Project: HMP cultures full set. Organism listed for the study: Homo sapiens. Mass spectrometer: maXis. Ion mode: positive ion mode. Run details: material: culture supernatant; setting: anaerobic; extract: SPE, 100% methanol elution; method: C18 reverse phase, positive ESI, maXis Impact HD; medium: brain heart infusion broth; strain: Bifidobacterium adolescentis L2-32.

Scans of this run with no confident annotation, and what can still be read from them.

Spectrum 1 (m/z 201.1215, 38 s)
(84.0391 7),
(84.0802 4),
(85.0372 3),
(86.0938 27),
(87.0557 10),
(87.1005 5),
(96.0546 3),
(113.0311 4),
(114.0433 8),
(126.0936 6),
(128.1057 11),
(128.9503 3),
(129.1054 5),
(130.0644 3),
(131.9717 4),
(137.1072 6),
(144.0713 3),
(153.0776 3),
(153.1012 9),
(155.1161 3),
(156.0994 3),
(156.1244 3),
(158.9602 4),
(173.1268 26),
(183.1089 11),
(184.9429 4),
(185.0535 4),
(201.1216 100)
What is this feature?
The ion is C9H17N2O3+. A better scan would help confirm this.

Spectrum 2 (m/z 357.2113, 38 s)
(84.0443 3),
(84.0793 12) [C5H10N+],
(86.0577 3),
(86.0939 28),
(129.1005 20),
(130.0490 16) [C5H8NO3+],
(147.0749 28) [C5H11N2O3+],
(148.0548 3),
(148.0791 3),
(155.0769 3),
(171.1125 3),
(183.1472 14),
(184.1492 3),
(185.1626 32),
(187.1062 14) [C8H15N2O3+],
(189.0867 8) [C7H13N2O4+],
(211.1444 18) [C11H19N2O2+],
(213.1567 18),
(214.1541 3),
(227.0997 8),
(240.1337 10) [C11H18N3O3+],
(244.1270 100) [C10H18N3O4+],
(245.1312 9),
(247.1124 6),
(258.1476 2),
(261.1485 4),
(266.1163 3),
(357.2109 47) [C16H29N4O5+ precursor]
Identity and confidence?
[M+H]+ of C16H28N4O5; a weak lead is Ile-Pro-Gln, CCC(C)C(N)C(=O)N1CCCC1C(=O)NC(CCC(N)=O)C(=O)O or something close to it.
Ranked candidates for C16H28N4O5 [M+H]+: Ile-Pro-Gln, CCC(C)C(N)C(=O)N1CCCC1C(=O)NC(CCC(N)=O)C(=O)O 7%; Leu-Pro-Gln, CC(C)CC(N)C(=O)N1CCCC1C(=O)NC(CCC(N)=O)C(=O)O 6%; not listed 87%

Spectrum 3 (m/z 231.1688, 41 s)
(84.0444 3),
(86.0951 100) [C5H12N+],
(87.1000 5),
(93.0470 4),
(101.1073 4) [C5H13N2+],
(104.0510 3),
(116.0708 7) [C5H10NO2+],
(118.0802 4),
(118.9417 4),
(129.1091 3),
(132.0756 5),
(156.0782 5),
(162.1326 4),
(167.9159 4),
(182.1008 3),
(187.1062 3),
(190.9845 4),
(196.0624 5),
(202.1149 3),
(213.0854 4),
(213.1137 5),
(231.1656 30)
Identity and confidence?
Likely ValylIsoleucine, CCC(C)C(NC(=O)C(N)C(C)C)C(=O)O or a close isomer (C11H22N2O3, [M+H]+). Likely class: Carboxylic acids and derivatives. A better scan would help confirm this.

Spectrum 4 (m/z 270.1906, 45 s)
(84.0749 3),
(85.0392 6) [C3H5N2O+],
(86.0537 2),
(86.0936 5),
(96.0793 2),
(98.0584 19),
(109.0719 3),
(116.0693 3) [C5H10NO2+],
(119.0444 2),
(119.0779 2),
(120.0815 2),
(127.0715 3),
(130.0518 3),
(139.0541 3),
(141.1041 2),
(148.1178 2),
(153.0890 2),
(155.0785 4),
(166.1197 8) [C8H14N4+•],
(183.1457 43),
(184.1493 4),
(186.0868 2),
(192.0838 2),
(211.1428 67) [C11H19N2O2+],
(212.1415 6),
(228.1697 3) [C11H22N3O2+],
(253.1712 2),
(270.1903 100) [C12H24N5O2+ precursor]
Identity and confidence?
Likely formula C12H23N5O2 ([M+H]+, ion C12H24N5O2+). Likely class: Carboxylic acids and derivatives.
Ranked candidates for C12H23N5O2 [M+H]+: cyclo(L-Leu-Arg), CC(C)CC1NC(=O)C(CCCNC(=N)N)NC1=O 15%; not listed 85%

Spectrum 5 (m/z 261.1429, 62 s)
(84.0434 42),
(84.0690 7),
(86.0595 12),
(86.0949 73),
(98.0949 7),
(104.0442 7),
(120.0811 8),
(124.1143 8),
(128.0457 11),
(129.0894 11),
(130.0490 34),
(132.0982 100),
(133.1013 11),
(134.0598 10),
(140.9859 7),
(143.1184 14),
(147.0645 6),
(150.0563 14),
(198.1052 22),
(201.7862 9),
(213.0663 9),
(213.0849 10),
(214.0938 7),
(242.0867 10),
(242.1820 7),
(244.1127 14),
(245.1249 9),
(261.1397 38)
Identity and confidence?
Tentative composition C11H21N2O5+.

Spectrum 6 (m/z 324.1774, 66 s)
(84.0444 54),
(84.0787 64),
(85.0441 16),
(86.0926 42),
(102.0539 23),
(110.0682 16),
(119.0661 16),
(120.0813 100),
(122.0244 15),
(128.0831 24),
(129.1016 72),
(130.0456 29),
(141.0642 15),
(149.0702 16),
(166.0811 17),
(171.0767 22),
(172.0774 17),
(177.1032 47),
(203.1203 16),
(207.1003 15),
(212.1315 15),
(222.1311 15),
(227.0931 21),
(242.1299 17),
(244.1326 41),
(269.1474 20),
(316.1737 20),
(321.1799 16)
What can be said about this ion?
Low-mass fragments fit 120.0813 C8H10N+, 102.0539 C4H8NO2+, 84.0444 C4H6NO+. Possible markers: 120.0813 (phenylalanine immonium), 84.0444 (glutamate or glutamine fragment).

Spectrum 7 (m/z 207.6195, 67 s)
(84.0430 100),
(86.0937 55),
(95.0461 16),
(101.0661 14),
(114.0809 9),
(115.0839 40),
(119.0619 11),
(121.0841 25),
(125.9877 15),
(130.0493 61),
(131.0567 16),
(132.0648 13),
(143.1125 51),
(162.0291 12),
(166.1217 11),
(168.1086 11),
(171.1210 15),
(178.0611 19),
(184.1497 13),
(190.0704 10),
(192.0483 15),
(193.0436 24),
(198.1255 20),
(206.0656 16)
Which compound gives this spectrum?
Unassigned.

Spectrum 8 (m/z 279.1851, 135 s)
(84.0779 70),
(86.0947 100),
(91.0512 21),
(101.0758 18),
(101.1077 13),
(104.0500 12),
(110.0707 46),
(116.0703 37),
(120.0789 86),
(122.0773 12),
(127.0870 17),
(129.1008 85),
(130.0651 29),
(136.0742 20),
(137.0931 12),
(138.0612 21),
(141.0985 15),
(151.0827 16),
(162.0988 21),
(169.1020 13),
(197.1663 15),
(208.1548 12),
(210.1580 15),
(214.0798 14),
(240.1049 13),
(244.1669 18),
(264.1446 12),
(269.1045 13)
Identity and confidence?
Tentative composition C19H23N2+. Some main peaks are unassigned, so the spectrum may be mixed.

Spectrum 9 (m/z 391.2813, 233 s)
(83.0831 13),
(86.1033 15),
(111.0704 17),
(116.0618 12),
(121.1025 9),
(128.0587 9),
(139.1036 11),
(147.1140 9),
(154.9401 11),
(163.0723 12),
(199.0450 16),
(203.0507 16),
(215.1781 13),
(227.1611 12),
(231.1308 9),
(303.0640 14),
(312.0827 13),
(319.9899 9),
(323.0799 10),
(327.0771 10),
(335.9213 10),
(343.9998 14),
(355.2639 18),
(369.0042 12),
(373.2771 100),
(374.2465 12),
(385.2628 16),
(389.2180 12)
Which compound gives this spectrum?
The ion is C24H39O4+. A better scan would help confirm this.

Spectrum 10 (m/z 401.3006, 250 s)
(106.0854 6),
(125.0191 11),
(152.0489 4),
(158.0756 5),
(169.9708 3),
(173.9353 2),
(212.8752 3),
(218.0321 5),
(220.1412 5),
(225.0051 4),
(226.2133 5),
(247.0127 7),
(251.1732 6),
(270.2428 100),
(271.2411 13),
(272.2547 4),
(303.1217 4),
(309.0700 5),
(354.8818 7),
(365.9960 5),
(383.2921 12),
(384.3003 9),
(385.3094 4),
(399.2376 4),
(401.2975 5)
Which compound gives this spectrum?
Tentative formulas, best first: C21H41N2O5+ (56% of fragment height). The first would be C21H40N2O5 as [M+H]+. Assuming C21H41N2O5+: fragment formulas: 383.2921 C21H39N2O4+, 271.2411 C20H31+, 270.2428 C16H32NO2+, 152.0489 C11H6N+, 106.0854 C4H12NO2+.

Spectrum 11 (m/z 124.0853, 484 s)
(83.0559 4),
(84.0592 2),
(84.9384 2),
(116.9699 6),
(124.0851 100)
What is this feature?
Tentative composition C4H11N3Na+. A better scan would help confirm this.

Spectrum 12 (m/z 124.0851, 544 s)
(83.0594 2) [C4H7N2+],
(96.0754 1),
(106.0704 1),
(107.0585 2) [C4H8N2Na+],
(115.9512 1),
(124.0849 100) [C4H11N3Na+ precursor]
Best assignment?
Tentative composition C4H11N3Na+.

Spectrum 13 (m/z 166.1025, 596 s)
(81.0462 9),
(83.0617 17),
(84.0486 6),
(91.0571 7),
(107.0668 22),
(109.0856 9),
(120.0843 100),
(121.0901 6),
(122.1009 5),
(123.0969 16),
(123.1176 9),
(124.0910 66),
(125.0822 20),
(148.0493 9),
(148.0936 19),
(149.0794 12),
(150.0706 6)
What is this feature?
Neutral losses: C2H2O to 124.0910, HNCO to 123.0969.

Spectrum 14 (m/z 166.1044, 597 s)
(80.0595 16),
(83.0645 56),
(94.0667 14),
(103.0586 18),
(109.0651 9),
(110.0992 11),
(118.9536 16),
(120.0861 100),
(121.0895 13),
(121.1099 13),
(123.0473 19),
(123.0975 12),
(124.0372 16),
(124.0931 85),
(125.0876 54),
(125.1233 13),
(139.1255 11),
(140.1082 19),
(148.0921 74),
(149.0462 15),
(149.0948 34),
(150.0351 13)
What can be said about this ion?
Neutral losses: C2H2O to 124.0931, HNCO to 123.0975.

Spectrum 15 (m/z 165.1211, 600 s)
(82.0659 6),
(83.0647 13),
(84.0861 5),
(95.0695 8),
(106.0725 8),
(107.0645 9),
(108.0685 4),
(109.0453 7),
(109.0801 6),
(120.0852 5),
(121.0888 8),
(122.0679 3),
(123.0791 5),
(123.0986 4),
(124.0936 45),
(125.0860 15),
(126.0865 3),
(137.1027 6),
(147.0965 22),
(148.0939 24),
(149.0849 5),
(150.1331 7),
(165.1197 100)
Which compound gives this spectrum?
Neutral losses: NH3 to 148.0939.
